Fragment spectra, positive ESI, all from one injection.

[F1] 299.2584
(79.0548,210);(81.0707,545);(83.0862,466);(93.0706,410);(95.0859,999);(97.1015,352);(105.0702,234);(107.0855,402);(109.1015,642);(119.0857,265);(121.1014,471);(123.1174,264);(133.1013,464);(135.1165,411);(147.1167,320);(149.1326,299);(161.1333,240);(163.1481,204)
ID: Tentatively the lipid FA 18:1;O (C18H34O3, [M+H]+). Confidence 0.51. Retention 7.0 min.
Annotated peaks: 79.0548 C6H7+; 81.0707 C6H9+; 83.0862 C6H11+; 93.0706 C7H9+; 95.0859 C7H11+; 97.1015 C7H13+; 105.0702 C8H9+; 107.0855 C8H11+; 109.1015 C8H13+; 119.0857 C9H11+; 121.1014 C9H13+; 123.1174 C9H15+; 133.1013 C10H13+; 135.1165 C10H15+; 147.1167 C11H15+; 149.1326 C11H17+; 161.1333 C12H17+; 163.1481 C12H19+

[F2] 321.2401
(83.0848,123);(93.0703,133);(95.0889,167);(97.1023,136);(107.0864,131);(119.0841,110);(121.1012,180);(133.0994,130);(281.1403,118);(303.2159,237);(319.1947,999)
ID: Ion formula C18H34NaO3+; adduct and structure open. Another ion of the same compound would help confirm this. Retention 7.1 min.

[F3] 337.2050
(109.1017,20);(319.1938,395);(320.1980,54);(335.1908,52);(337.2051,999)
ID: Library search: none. Formula candidates: C16H33O5S+ (score 0.12, explains 48%). Neutral losses: H2O to 319.1938. Fragments with one fitting formula: 109.1017 C8H13+. Retention 7.1 min.

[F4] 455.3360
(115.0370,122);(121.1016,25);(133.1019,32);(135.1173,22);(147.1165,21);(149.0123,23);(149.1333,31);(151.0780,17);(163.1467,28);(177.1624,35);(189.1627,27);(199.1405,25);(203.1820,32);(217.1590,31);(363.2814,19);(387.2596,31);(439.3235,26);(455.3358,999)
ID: Likely formula C24H48O6 ([M+Na]+, ion C24H48NaO6+). This scan alone may not settle the call. Confidence 0.90. Retention 7.6 min.
Annotated peaks: 115.0370 C3H8NaO3+; 121.1016 C9H13+; 133.1019 C10H13+; 135.1173 C10H15+; 147.1165 C11H15+; 149.1333 C11H17+; 217.1590 C15H21O+; 455.3358 C24H48NaO6+ precursor

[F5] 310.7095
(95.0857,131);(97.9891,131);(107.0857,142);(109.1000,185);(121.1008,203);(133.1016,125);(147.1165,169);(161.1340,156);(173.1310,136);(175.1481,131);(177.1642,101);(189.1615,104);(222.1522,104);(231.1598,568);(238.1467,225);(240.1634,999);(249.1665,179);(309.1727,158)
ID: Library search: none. No confident formula. Fragments with one fitting formula: 107.0857 C8H11+, 95.0857 C7H11+. Retention 7.6 min.

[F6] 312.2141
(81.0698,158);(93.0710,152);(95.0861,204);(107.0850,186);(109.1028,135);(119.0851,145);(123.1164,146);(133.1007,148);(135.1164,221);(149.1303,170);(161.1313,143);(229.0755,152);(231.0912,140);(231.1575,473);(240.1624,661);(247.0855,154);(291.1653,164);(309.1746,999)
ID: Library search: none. No confident formula. Fragments with one fitting formula: 107.0850 C8H11+, 95.0861 C7H11+, 81.0698 C6H9+. Retention 7.7 min.

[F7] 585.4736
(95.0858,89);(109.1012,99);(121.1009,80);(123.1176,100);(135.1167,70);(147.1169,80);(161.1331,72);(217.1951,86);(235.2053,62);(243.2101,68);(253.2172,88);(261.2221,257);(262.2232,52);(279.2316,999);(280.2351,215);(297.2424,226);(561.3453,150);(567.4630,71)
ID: Ion formula probably C34H65O7+. Retention 7.7 min.
Annotated peaks: 95.0858 C7H11+; 109.1012 C8H13+; 121.1009 C9H13+; 123.1176 C9H15+; 135.1167 C10H15+; 147.1169 C11H15+; 161.1331 C12H17+; 217.1951 C16H25+; 235.2053 C16H27O+; 243.2101 C18H27+; 253.2172 C16H29O2+; 261.2221 C18H29O+; 279.2316 C18H31O2+; 297.2424 C18H33O3+; 567.4630 C34H63O6+ loss of H2O

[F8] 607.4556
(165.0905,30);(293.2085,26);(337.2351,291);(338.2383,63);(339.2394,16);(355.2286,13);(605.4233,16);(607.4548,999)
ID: Ion formula probably C34H64NaO7+. Retention 7.7 min.
Annotated peaks: 165.0905 C10H13O2+; 293.2085 C16H30NaO3+; 337.2351 C18H34NaO4+; 607.4548 C34H64NaO7+ precursor

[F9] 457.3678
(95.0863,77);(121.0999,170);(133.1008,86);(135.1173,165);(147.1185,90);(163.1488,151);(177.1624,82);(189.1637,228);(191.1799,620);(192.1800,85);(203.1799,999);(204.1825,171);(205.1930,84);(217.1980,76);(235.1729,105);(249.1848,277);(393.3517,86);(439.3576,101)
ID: Tentatively Oleanolic acid, CC1(C)CCC2(C(=O)O)CCC3(C)C(=CCC4C5(C)CCC(O)C(C)(C)C5CCC43C)C2C1 or a related isomer (C30H48O3, [M+H]+). Class: Prenol lipids. Confidence 0.69. Retention 8.1 min.
Structure candidates for C30H48O3 [M+H]+, most likely first: Oleanolic acid, CC1(C)CCC2(C(=O)O)CCC3(C)C(=CCC4C5(C)CCC(O)C(C)(C)C5CCC43C)C2C1: 21%; Ursolic acid, CC1CCC2(C(=O)O)CCC3(C)C(=CCC4C5(C)CCC(O)C(C)(C)C5CCC43C)C2C1C: 12%; Katonic acid, CC1(C(=O)O)CCC2(C)CCC3(C)C(=CCC4C5(C)CCC(O)C(C)(C)C5CCC43C)C2C1: 7%; Ursolic acid (Malol), CC1CC(C(=O)O)C2CCC3(C)C(=CCC4C5(C)CCC(O)C(C)(C)C5CCC43C)C2C1C: 5%; Oleanolic Acid (Caryophyllin), CC1(C)CC(C(=O)O)C2CCC3(C)C(=CCC4C5(C)CCC(O)C(C)(C)C5CCC43C)C2C1: 5%; not listed: 50%
Annotated peaks: 95.0863 C7H11+; 133.1008 C10H13+; 135.1173 C10H15+; 163.1488 C12H19+; 189.1637 C14H21+; 191.1799 C14H23+; 203.1799 C15H23+; 249.1848 C16H25O2+; 393.3517 C29H45+ loss of CH2O2 + H2O; 439.3576 C30H47O2+ loss of H2O

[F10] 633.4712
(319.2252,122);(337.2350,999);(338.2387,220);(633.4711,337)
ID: Likely formula C36H66O7 ([M+Na]+, ion C36H66NaO7+). Confidence 0.71. Retention 8.1 min.
Structure candidates for C36H66O7 [M+Na]+, most likely first: CCCCCC=CCC(O)C(O)CCCCCCCC(=O)OC(CCCCCCCC(=O)O)C(O)CC=CCCCCC (in silico): 6%; CCCCCC=CCC(O)C(O)CCCCCCCC(=O)OC(CC=CCCCCC)C(O)CCCCCCCC(=O)O (in silico): 3%; CCCCCCC(O)CC=CCCCCCCC(O)C(=O)OC(CCCCCCC=CCC(O)CCCCCC)C(=O)O (in silico): 3%; not listed: 88%
Annotated peaks: 319.2252 C18H32NaO3+; 337.2350 C18H34NaO4+; 633.4711 C36H66NaO7+ precursor

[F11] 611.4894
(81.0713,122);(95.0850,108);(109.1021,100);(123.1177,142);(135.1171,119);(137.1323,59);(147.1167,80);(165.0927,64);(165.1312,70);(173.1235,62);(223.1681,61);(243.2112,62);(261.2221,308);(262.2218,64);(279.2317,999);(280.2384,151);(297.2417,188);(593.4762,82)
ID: Ion formula probably C36H67O7+. Another ion of the same compound would help confirm this. Confidence 0.69. Retention 8.1 min.
Annotated peaks: 95.0850 C7H11+; 109.1021 C8H13+; 123.1177 C9H15+; 135.1171 C10H15+; 137.1323 C10H17+; 147.1167 C11H15+; 243.2112 C18H27+; 261.2221 C18H29O+; 279.2317 C18H31O2+; 297.2417 C18H33O3+; 593.4762 C36H65O6+ loss of H2O

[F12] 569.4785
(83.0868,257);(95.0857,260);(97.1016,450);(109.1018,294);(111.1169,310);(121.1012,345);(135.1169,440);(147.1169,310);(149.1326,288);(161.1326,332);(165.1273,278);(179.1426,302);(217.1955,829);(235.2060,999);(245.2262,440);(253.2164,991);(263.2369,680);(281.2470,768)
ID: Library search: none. Formula candidates: C34H65O6+ (score 0.87, explains 96%). If right, neutral C34H64O6, [M+H]+. If C34H65O6+: peaks explained: 281.2470 C18H33O2+, 263.2369 C18H31O+, 253.2164 C16H29O2+, 245.2262 C18H29+, 235.2060 C16H27O+, 217.1955 C16H25+, 179.1426 C12H19O+, 165.1273 C11H17O+, 161.1326 C12H17+, 149.1326 C11H17+, 147.1169 C11H15+, 135.1169 C10H15+, 121.1012 C9H13+, 111.1169 C8H15+, 109.1018 C8H13+, 97.1016 C7H13+, 95.0857 C7H11+. Retention 8.6 min.

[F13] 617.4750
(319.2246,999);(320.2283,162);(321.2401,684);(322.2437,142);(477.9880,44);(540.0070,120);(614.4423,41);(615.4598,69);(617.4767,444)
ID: Likely formula C36H66O6 ([M+Na]+, ion C36H66NaO6+). Confidence 0.77. Retention 8.8 min.
Annotated peaks: 319.2246 C18H32NaO3+; 321.2401 C18H34NaO3+; 617.4767 C36H66NaO6+ precursor

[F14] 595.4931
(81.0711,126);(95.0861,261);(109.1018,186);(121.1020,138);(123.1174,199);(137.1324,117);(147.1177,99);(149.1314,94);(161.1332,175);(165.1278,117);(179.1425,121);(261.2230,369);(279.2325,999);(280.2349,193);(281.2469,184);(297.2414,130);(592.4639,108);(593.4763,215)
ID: Likely formula C36H66O6 ([M+H]+, ion C36H67O6+). Confidence 0.73. Retention 8.9 min.
Structure candidates for C36H66O6 [M+H]+, most likely first: CCCCCCC(O)CC1OC1CCCCCCCC(=O)OC(CC=CCCCCCCCC(=O)O)CCCCCC: 7%; not listed: 93%
Annotated peaks: 95.0861 C7H11+; 109.1018 C8H13+; 121.1020 C9H13+; 123.1174 C9H15+; 137.1324 C10H17+; 147.1177 C11H15+; 161.1332 C12H17+; 165.1278 C11H17O+; 179.1425 C12H19O+; 279.2325 C18H31O2+; 281.2469 C18H33O2+

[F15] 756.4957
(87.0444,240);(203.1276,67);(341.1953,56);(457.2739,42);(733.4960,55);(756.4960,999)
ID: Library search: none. Formula candidates: C44H71NO7P+ (score 0.08, explains 83%). Fragments with one fitting formula: 87.0444 C4H7O2+. Retention 9.9 min.

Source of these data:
Organism or sample type: Mus musculus
MS platform: maXis
Preparation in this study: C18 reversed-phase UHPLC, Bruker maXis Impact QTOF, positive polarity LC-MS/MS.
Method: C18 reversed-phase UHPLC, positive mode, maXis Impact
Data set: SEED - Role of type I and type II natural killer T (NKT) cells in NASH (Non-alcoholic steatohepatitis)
